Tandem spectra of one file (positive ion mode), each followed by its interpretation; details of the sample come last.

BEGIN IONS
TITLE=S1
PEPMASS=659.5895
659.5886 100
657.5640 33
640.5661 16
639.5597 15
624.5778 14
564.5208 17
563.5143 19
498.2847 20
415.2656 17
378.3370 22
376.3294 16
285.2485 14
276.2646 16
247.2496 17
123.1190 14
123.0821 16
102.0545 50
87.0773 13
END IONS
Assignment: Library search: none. No confident formula. By mass alone: 102.0545 C4H8NO2+. Eluted at 419 s.

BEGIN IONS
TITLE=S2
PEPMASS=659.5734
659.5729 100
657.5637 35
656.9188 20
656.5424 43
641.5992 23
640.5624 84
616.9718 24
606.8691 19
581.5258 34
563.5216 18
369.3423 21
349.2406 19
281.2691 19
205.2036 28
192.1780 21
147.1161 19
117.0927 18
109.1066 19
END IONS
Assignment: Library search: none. No confident formula. Neutral losses: C6H6 to 581.5258. By mass alone: 147.1161 C11H15+. Eluted at 420 s.

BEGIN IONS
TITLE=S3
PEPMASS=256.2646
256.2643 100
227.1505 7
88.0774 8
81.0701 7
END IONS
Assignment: The ion is C16H34NO+. This scan alone may not settle the call. Eluted at 423 s.

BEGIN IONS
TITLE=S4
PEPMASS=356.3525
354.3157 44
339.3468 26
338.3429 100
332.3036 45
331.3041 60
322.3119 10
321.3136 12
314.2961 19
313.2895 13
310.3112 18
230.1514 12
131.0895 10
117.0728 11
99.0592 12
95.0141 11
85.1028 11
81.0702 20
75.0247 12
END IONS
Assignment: The ion is C22H46NO2+. Much of the strong signal is not assigned to this ion. Eluted at 428 s.

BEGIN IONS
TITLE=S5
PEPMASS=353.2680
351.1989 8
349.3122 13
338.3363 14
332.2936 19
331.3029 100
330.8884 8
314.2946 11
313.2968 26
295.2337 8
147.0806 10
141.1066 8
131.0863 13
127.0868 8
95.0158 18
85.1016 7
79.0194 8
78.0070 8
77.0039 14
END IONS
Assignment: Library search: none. No confident formula. By mass alone: 127.0868 C6H11N2O+, 85.1016 C6H13+. Eluted at 430 s.

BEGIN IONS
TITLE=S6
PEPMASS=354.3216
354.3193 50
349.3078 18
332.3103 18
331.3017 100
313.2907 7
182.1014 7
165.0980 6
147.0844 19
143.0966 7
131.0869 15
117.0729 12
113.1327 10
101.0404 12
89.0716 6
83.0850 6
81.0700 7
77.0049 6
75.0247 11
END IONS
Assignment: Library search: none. No confident formula. By mass alone: 113.1327 C8H17+, 89.0716 C3H9N2O+, 83.0850 C6H11+, 81.0700 C6H9+. Eluted at 449 s.

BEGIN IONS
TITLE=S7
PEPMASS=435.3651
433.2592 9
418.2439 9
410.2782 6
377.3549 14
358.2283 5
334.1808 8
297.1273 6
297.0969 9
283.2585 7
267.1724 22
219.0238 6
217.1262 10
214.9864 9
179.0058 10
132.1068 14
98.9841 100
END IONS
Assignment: Tentative composition C24H51O6+. This scan alone may not settle the call. Much of the strong signal is not assigned to this ion. Eluted at 450 s.

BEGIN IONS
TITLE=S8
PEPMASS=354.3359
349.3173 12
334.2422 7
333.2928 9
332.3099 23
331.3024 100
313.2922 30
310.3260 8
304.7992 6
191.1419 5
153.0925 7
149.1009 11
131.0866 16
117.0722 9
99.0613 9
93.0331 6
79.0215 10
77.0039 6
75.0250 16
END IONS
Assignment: Tentative composition C22H44NO2+. This scan alone may not settle the call. Much of the strong signal is not assigned to this ion. Eluted at 450 s.

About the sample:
MS platform: maXis
Study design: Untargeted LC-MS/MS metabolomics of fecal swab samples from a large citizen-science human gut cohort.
Run type: blank
Project: AmericanGut3K dataset
Tags: Fecal
